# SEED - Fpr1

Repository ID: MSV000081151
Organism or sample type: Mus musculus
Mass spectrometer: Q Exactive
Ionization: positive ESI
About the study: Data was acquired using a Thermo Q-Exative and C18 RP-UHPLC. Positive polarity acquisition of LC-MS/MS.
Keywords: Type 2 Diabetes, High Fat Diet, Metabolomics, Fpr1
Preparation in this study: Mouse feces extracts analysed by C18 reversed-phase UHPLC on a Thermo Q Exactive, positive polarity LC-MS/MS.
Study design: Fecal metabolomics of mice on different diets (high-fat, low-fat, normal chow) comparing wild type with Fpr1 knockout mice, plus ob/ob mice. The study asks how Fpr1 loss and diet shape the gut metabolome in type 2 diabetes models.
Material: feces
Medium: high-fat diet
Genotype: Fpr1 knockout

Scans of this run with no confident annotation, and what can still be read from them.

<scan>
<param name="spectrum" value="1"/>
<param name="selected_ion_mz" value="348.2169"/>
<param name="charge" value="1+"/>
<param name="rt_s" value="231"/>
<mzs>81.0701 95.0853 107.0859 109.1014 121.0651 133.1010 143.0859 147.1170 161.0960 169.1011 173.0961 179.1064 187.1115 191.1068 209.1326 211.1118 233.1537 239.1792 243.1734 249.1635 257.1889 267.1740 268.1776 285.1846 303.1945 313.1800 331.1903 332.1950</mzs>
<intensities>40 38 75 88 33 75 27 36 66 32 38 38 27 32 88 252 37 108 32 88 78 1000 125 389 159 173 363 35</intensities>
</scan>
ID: Likely formula C20H26O4 ([M+NH4]+, ion C20H30NO4+).
Assigned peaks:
  331.1903 = C20H27O4+
  313.1800 = C20H25O3+
  303.1945 = C19H27O3+
  285.1846 = C19H25O2+
  267.1740 = C19H23O+
  249.1635 = C19H21+
  239.1792 = C18H23+
  161.0960 = C11H13O+
  133.1010 = C10H13+
  109.1014 = C8H13+
  107.0859 = C8H11+
  81.0701 = C6H9+

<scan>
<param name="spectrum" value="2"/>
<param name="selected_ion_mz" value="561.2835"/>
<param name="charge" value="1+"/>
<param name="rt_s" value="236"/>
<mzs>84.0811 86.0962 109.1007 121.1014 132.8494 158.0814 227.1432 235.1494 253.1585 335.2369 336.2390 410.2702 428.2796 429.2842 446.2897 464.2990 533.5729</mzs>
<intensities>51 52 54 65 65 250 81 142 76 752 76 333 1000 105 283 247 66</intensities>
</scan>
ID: Likely formula C26H41NO9S ([M+NH4]+, ion C26H45N2O9S+). Class: Steroids and steroid derivatives.
Candidates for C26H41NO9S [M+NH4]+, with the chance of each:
  0.10 CC(CCC(=O)NCC(=O)O)C1CCC2C3C(=O)CC4CC(OS(=O)(=O)O)CCC4(C)C3CC(O)C12C (in silico)
  0.03 CC(CCC(=O)NCC(=O)O)C1CCC2C3C(=O)CC4CC(O)CCC4(C)C3CC(OS(=O)(=O)O)C12C (in silico)
  0.87 something else
Assigned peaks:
  464.2990 = C26H42NO6+
  227.1432 = C16H19O+
  158.0814 = C7H12NO3+
  121.1014 = C9H13+
  109.1007 = C8H13+
  86.0962 = C5H12N+
  84.0811 = C5H10N+

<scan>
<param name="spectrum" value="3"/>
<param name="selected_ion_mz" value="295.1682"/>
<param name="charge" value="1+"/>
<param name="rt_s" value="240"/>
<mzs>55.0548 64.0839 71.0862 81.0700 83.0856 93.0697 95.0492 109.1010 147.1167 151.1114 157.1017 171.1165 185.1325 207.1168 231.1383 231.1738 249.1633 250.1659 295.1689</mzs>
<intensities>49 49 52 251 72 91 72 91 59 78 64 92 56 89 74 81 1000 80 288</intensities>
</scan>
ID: Best ion formula, uncertain: C20H23O2+.
Assigned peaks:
  295.1689 = C20H23O2+ (precursor)
  249.1633 = C19H21+
  231.1383 = C15H19O2+
  207.1168 = C16H15+
  185.1325 = C14H17+
  171.1165 = C13H15+
  157.1017 = C12H13+
  151.1114 = C10H15O+
  147.1167 = C11H15+
  109.1010 = C8H13+
  95.0492 = C6H7O+
  93.0697 = C7H9+
  83.0856 = C6H11+
  81.0700 = C6H9+
  71.0862 = C5H11+
  55.0548 = C4H7+

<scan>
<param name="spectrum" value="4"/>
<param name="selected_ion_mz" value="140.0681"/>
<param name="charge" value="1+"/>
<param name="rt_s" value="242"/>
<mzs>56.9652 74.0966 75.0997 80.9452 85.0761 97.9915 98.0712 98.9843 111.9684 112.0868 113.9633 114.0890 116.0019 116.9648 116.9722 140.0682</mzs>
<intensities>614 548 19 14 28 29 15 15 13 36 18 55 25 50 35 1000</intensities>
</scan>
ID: No formula scored well. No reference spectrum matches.

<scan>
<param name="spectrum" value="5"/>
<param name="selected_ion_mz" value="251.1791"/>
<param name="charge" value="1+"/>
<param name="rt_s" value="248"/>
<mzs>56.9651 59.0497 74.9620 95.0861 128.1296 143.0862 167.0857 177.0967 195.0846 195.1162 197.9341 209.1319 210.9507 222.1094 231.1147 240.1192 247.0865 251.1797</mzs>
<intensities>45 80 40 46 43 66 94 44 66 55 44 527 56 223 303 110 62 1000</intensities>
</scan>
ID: Composition C19H23+; not identified further. This scan alone may not settle the call.

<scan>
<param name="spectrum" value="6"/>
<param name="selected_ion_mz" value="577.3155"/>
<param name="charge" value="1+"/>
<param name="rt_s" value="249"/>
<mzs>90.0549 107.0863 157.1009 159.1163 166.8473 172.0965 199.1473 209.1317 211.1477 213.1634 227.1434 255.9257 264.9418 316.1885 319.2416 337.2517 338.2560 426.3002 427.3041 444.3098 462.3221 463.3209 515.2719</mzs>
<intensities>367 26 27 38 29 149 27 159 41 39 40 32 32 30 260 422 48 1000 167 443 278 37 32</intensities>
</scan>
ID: Composition C27H49N2O9S+; not identified further. Class: Steroids and steroid derivatives.
Assigned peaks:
  227.1434 = C16H19O+
  211.1477 = C16H19+
  172.0965 = C8H14NO3+
  90.0549 = C3H8NO2+

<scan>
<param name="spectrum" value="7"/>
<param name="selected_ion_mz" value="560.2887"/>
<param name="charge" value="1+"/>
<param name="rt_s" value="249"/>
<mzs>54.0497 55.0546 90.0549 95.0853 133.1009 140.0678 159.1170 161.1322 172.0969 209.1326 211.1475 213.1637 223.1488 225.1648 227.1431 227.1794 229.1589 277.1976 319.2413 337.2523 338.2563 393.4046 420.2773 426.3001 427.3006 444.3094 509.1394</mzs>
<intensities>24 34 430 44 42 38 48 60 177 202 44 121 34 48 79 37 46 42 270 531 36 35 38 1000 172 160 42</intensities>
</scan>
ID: Likely formula C27H45NO9S ([M+H]+, ion C27H46NO9S+). Class: Steroids and steroid derivatives.
Assigned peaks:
  337.2523 = C24H33O+
  319.2413 = C24H31+
  277.1976 = C18H29S+
  229.1589 = C16H21O+
  227.1431 = C16H19O+
  213.1637 = C16H21+
  211.1475 = C16H19+
  209.1326 = C16H17+
  172.0969 = C8H14NO3+
  161.1322 = C12H17+
  159.1170 = C12H15+
  133.1009 = C10H13+
  95.0853 = C7H11+
  90.0549 = C3H8NO2+

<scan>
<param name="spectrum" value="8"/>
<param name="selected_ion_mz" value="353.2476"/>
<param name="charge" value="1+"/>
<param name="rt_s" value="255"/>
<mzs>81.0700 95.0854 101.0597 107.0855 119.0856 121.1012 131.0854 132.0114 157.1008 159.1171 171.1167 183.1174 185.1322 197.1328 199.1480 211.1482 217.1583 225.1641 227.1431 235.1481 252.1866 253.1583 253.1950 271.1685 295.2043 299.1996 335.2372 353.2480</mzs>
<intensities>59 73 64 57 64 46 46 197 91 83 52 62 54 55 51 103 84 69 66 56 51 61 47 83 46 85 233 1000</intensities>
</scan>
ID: Best ion formula, uncertain: C24H33O2+. Possibly formed in the source.
Assigned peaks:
  353.2480 = C24H33O2+ (precursor)
  335.2372 = C24H31O+
  299.1996 = C20H27O2+
  271.1685 = C18H23O2+
  253.1950 = C19H25+
  253.1583 = C18H21O+
  252.1866 = C19H24+•
  235.1481 = C18H19+
  227.1431 = C16H19O+
  225.1641 = C17H21+
  217.1583 = C15H21O+
  211.1482 = C16H19+
  199.1480 = C15H19+
  197.1328 = C15H17+
  185.1322 = C14H17+
  183.1174 = C14H15+
  171.1167 = C13H15+
  159.1171 = C12H15+
  157.1008 = C12H13+
  131.0854 = C10H11+
  121.1012 = C9H13+
  119.0856 = C9H11+
  107.0855 = C8H11+
  101.0597 = C5H9O2+
  95.0854 = C7H11+
  81.0700 = C6H9+
